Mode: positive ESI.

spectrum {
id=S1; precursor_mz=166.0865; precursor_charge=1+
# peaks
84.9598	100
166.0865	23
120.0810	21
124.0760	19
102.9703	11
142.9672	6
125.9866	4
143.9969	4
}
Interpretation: Composition C9H12NO2+; not identified further. Some main peaks are unassigned, so the spectrum may be mixed. RT 2.5 min.

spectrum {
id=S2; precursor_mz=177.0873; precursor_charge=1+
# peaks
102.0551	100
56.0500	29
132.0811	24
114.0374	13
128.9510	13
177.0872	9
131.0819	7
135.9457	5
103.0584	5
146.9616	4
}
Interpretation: Tentatively Ethylenediaminediacetic acid, O=C(O)CNCCNCC(=O)O (C6H12N2O4, [M+H]+). Likely class: Carboxylic acids and derivatives. This scan alone may not settle the call. RT 2.5 min.
Assigned peaks: 177.0872 C6H13N2O4+ (precursor); 131.0819 C5H11N2O2+; 102.0551 C4H8NO2+; 56.0500 C3H6N+
Possible structures for C6H12N2O4 [M+H]+ (probability): 0.61 Ethylenediaminediacetic acid, O=C(O)CNCCNCC(=O)O; 0.03 2-amino-4-(2-aminoacetyl)oxybutanoic acid, NCC(=O)OCCC(N)C(=O)O; 0.36 other

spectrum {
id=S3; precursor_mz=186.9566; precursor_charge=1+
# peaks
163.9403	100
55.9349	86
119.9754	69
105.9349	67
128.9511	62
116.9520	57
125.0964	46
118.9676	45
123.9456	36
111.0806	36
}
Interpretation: Likely inorganic or metal-containing ion. RT 2.6 min.

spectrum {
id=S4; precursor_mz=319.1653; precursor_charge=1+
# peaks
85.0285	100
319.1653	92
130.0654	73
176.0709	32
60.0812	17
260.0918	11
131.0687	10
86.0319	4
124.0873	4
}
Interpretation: Tentatively C[N+](C)(C)CC(CC(=O)[O-])OC(=O)Cc1c[nH]c2ccccc12 (C17H22N2O4, [M+H]+). RT 2.6 min.
Assigned peaks: 319.1653 C17H23N2O4+ (precursor); 260.0918 C14H14NO4+; 176.0709 C10H10NO2+; 130.0654 C9H8N+; 85.0285 C4H5O2+; 60.0812 C3H10N+
Possible structures for C17H22N2O4 [M+H]+ (probability): 0.61 C[N+](C)(C)CC(CC(=O)[O-])OC(=O)Cc1c[nH]c2ccccc12; 0.39 other

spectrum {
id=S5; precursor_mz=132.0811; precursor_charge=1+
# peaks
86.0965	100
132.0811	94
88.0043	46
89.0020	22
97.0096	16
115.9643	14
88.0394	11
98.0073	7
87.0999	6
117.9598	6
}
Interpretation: Ion formula probably C9H10N+. Possibly formed in the source. Some main peaks are unassigned, so the spectrum may be mixed. RT 2.6 min.

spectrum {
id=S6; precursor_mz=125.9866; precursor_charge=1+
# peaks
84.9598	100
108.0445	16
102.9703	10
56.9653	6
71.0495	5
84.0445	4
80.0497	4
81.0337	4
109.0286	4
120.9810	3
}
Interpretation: Reads as calcium adduct ion (CaC3H4NO2+). RT 2.6 min.

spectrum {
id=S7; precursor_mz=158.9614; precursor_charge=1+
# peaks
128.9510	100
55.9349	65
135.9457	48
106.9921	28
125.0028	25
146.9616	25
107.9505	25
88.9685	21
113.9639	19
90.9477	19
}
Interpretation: Likely inorganic or metal-containing ion. RT 2.6 min.

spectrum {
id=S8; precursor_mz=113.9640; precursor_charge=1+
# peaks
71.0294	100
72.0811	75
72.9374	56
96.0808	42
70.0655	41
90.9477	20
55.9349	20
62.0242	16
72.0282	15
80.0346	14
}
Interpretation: Reads as iron adduct ion (FeC2H4NO+). This scan alone may not settle the call. RT 2.6 min.

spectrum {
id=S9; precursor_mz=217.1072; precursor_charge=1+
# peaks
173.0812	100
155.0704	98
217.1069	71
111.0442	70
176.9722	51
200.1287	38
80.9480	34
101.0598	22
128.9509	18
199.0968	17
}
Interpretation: Ion C10H17O5+, likely [M+H]+ of C10H16O5; structure open. RT 2.6 min.
Assigned peaks: 217.1069 C10H17O5+ (precursor); 199.0968 C10H15O4+; 173.0812 C8H13O4+; 155.0704 C8H11O3+; 111.0442 C6H7O2+; 101.0598 C5H9O2+
Possible structures (probability): 0.45 Lactone G (AA-DEG), O=C1CCCCC(=O)OCCOCCO1 as [M+H]+; 0.07 bis(2-hydroxyethyl) hexanedioate, O=C(CCCCC(=O)OCCO)OCCO as [M+H-H2O]+; 0.48 other

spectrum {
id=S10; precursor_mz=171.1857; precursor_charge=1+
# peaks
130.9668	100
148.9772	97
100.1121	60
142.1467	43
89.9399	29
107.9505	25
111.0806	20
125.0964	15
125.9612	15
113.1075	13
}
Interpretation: Composition C10H23N2+; not identified further. This scan alone may not settle the call. Some main peaks are unassigned, so the spectrum may be mixed. RT 2.6 min.

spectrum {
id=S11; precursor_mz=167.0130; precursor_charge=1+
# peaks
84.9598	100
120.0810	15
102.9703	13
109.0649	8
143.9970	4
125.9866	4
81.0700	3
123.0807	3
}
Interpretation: Reads as calcium adduct ion (CaC5H7N2O2+). RT 2.6 min.

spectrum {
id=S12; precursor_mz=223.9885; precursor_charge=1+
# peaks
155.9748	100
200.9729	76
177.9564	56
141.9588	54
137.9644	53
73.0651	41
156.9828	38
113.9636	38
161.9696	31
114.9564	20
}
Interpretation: Likely inorganic or metal-containing ion. RT 2.7 min.

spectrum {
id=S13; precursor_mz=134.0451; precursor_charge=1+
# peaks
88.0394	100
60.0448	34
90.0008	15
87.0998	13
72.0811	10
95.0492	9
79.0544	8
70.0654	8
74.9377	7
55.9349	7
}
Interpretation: Likely Iminodiacetic acid, O=C(O)CNCC(=O)O (C4H7NO4, [M+H]+). RT 2.7 min.
Assigned peaks: 88.0394 C3H6NO2+; 60.0448 C2H6NO+
Possible structures for C4H7NO4 [M+H]+ (probability): 0.80 Iminodiacetic acid, O=C(O)CNCC(=O)O; 0.20 other

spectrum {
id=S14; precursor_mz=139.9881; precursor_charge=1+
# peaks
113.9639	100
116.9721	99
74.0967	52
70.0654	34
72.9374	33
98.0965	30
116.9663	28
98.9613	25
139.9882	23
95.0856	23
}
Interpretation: Likely inorganic or metal-containing ion. This scan alone may not settle the call. RT 2.7 min.

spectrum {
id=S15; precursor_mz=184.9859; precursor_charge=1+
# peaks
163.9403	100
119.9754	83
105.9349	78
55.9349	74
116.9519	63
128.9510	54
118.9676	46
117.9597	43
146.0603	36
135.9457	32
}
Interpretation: Likely inorganic or metal-containing ion. RT 2.7 min.

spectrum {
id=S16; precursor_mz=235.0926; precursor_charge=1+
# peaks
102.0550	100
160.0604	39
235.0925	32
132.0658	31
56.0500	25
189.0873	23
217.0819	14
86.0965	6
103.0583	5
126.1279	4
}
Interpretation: Likely Ethylenediaminetriacetic acid, O=C(O)CNCCN(CC(=O)O)CC(=O)O (C8H14N2O6, [M+H]+). RT 2.8 min.
Assigned peaks: 235.0925 C8H15N2O6+ (precursor); 217.0819 C8H13N2O5+; 189.0873 C7H13N2O4+; 160.0604 C6H10NO4+; 132.0658 C5H10NO3+; 102.0550 C4H8NO2+; 86.0965 C5H12N+; 56.0500 C3H6N+
Possible structures for C8H14N2O6 [M+H]+ (probability): 0.71 Ethylenediaminetriacetic acid, O=C(O)CNCCN(CC(=O)O)CC(=O)O; 0.29 other

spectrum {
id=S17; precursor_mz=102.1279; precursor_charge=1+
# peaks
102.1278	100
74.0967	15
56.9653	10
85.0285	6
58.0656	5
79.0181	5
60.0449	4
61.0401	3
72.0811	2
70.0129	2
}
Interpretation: Ion C6H16N+, likely [M+H]+ of C6H15N; structure open. RT 2.8 min.

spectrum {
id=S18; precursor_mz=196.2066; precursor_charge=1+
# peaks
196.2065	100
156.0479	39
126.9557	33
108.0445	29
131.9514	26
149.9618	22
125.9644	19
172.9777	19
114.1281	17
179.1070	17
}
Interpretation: Ion formula probably C13H26N+. This scan alone may not settle the call. Some main peaks are unassigned, so the spectrum may be mixed. RT 2.8 min.

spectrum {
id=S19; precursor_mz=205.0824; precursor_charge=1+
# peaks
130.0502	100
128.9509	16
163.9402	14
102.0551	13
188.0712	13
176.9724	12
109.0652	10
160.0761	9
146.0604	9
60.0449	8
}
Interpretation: Ion formula probably C7H13N2O5+. The call may need more than this one scan. RT 2.8 min.
Assigned peaks: 130.0502 C5H8NO3+; 102.0551 C4H8NO2+; 60.0449 C2H6NO+
Possible structures for C7H12N2O5 [M+H]+ (probability): 0.11 O=CN(CCNCC(=O)O)CC(=O)O (in silico); 0.06 glycyl-glutamate, NCC(=O)NC(CCC(=O)O)C(=O)O; 0.83 other

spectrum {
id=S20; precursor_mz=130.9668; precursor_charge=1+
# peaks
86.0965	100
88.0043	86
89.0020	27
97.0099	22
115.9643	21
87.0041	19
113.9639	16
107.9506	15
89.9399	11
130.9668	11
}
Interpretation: Formula: undetermined. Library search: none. RT 2.8 min.

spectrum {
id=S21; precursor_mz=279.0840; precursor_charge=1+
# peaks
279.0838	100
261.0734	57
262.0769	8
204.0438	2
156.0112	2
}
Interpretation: Ion formula probably C12H16NaO6+. RT 2.8 min.
Assigned peaks: 279.0838 C12H16NaO6+ (precursor); 261.0734 C12H14NaO5+

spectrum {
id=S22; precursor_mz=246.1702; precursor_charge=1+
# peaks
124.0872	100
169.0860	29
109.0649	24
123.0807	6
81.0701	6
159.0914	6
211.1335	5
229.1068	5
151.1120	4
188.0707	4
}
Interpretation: Ion C12H24NO4+, likely [M+NH4]+ of C12H20O4; structure open. RT 2.9 min.

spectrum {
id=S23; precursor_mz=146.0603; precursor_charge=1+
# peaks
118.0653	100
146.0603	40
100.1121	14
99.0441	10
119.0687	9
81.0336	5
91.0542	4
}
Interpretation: Composition C9H8NO+; not identified further. This scan alone may not settle the call. RT 2.9 min.
Assigned peaks: 146.0603 C9H8NO+ (precursor); 118.0653 C8H8N+; 81.0336 C5H5O+

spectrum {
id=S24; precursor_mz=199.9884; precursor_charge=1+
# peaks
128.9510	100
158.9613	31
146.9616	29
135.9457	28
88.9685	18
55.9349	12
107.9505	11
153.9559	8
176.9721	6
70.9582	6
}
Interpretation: Likely inorganic or metal-containing ion. RT 2.9 min.

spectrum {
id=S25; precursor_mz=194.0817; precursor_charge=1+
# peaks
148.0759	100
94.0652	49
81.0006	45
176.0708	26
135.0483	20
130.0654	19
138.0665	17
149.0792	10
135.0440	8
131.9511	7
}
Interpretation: Ion formula probably C10H12NO3+. This scan alone may not settle the call. RT 2.9 min.
Assigned peaks: 176.0708 C10H10NO2+; 148.0759 C9H10NO+; 135.0440 C8H7O2+; 130.0654 C9H8N+; 94.0652 C6H8N+

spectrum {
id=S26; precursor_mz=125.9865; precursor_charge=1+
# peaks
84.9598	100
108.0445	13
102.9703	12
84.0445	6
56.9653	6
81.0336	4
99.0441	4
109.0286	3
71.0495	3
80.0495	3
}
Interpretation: Reads as calcium adduct ion (CaC3H4NO2+). RT 2.9 min.

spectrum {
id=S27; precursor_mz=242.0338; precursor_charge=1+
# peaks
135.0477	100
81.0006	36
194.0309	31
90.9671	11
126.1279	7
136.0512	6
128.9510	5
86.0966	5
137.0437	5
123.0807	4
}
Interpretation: Tentatively methyl N-(4-methylsulfonylbutyl)carbamodithioate, CSC(=S)NCCCCS(C)(=O)=O (C7H15NO2S3, [M+H]+). RT 3.0 min.
Assigned peaks: 194.0309 C6H12NO2S2+; 135.0477 C5H11O2S+; 90.9671 C2H3S2+; 86.0966 C5H12N+; 81.0006 CH5O2S+
Possible structures for C7H15NO2S3 [M+H]+ (probability): 0.69 methyl N-(4-methylsulfonylbutyl)carbamodithioate, CSC(=S)NCCCCS(C)(=O)=O; 0.31 other

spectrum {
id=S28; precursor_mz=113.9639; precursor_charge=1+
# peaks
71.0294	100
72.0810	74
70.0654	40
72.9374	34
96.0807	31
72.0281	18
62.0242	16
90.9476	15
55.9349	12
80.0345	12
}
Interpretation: Reads as iron adduct ion (FeC2H4NO+). This scan alone may not settle the call. RT 3.0 min.

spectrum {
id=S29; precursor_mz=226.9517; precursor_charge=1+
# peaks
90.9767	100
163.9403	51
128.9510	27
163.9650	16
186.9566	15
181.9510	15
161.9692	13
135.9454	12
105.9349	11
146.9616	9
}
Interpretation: Likely inorganic or metal-containing ion. RT 3.0 min.

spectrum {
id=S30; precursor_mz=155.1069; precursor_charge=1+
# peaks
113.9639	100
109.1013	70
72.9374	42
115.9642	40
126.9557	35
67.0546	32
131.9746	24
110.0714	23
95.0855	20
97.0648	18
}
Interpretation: Ion C9H15O2+, likely [M+H]+ of C9H14O2; structure open. Some main peaks are unassigned, so the spectrum may be mixed. RT 3.0 min.

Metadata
Species: Homo sapiens
Mass spectrometer: Q Exactive
Study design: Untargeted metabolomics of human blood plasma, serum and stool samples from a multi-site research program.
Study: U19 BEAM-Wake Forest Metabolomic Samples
